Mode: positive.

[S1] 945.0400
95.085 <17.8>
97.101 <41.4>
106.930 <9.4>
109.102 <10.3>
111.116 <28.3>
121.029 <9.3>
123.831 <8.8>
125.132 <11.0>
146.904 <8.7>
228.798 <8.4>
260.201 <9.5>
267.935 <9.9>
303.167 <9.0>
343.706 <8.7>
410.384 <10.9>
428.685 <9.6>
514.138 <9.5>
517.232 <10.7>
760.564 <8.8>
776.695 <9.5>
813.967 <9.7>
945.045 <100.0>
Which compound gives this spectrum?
By mass alone: 125.132 C9H17+, 111.116 C8H15+, 109.102 C8H13+, 97.101 C7H13+, 95.085 C7H11+. Retention time: 74.7 min.

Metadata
Organism or sample type: Homo sapiens
Instrument: LTQ Orbitrap Velos
Study design: Lipidomics of primary human airway epithelial cells infected with recombinant icMERS-CoV or mock-treated, sampled over a 0 to 48 h time course. The design compares infected with time-matched mock cells to define the host lipid response.
Preparation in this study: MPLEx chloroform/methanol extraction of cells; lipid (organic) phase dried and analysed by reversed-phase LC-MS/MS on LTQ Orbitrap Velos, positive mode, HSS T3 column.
Extract: MPLEx chloroform/methanol, lipid phase
Time: 0 h
Material: primary human airway epithelial cells
Treatment: icMERS-CoV infection
Method: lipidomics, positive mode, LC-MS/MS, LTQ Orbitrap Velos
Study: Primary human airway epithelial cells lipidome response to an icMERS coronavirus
